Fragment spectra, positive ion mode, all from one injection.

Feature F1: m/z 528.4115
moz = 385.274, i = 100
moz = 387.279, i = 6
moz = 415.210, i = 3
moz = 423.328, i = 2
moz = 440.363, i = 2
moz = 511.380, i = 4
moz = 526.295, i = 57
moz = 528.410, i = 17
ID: Best ion formula, uncertain: C26H58NO9+. This scan alone may not settle the call. Some main peaks are unassigned, so the spectrum may be mixed. Eluted at 68 s.

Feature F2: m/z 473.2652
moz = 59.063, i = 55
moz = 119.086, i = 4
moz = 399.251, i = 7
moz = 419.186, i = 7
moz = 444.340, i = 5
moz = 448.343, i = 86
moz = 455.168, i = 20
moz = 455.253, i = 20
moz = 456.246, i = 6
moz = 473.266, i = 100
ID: Best ion formula, uncertain: C22H43NaO7P+. This ion alone may not settle the call. Some main peaks are unassigned, so the spectrum may be mixed. Eluted at 71 s.

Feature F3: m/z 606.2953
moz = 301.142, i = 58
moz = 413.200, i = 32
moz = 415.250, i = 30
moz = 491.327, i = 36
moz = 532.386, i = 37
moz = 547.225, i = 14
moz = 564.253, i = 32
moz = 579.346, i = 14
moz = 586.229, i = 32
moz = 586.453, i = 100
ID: Neutral losses: C3H6 to 564.253, C3H9N to 547.225. No formula scored well. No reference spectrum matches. Eluted at 74 s.

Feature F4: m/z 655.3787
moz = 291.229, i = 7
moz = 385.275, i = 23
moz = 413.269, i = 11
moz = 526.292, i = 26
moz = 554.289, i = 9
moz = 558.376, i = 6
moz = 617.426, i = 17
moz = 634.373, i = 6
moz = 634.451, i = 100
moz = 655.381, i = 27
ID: Best ion formula, uncertain: C33H60KO10+. This ion alone may not settle the call. Some main peaks are unassigned, so the spectrum may be mixed. Eluted at 78 s.

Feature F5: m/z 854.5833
moz = 133.088, i = 4
moz = 385.273, i = 7, assignment = C25H37O3+
moz = 526.298, i = 16
moz = 617.438, i = 8
moz = 634.366, i = 4, assignment = C27H56NO15+
moz = 634.453, i = 57, assignment = C33H64NO10+
moz = 655.378, i = 34
moz = 674.504, i = 53, assignment = C40H68NO7+
moz = 837.555, i = 9, assignment = C43H81O15+ loss of NH3
moz = 854.587, i = 100, assignment = precursor
ID: Best ion formula, uncertain: C43H84NO15+. This spectrum alone may not be enough to confirm it. Estimated probability 0.55. Eluted at 79 s.

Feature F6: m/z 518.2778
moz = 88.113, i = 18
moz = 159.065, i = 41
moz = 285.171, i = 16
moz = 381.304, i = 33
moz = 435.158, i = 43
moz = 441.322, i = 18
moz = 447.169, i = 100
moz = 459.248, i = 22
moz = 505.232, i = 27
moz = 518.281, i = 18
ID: Small ions: 88.113 C5H14N+. No formula scored well. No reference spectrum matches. Eluted at 85 s.

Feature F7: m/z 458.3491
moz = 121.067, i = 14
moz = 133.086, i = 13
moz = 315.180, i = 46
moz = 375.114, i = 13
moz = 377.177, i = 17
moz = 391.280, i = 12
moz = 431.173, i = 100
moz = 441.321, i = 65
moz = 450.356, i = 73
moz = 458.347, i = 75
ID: Neutral losses: NH3 to 441.321. No formula scored well. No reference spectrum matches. Eluted at 88 s.

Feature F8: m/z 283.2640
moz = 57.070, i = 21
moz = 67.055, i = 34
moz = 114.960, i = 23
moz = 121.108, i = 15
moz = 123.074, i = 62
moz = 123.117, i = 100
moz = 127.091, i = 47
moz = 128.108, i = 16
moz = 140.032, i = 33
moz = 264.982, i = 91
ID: Best ion formula, uncertain: C18H35O2+. Eluted at 90 s.

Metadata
Source: Mus musculus
Material: retinal tissue
Method: QTOF positive mode
Time: 1 year old
Sex: male
Genotype: ABCA1/ABCG1 double knockout, RPE specific (Tyrosinase Cre)
Data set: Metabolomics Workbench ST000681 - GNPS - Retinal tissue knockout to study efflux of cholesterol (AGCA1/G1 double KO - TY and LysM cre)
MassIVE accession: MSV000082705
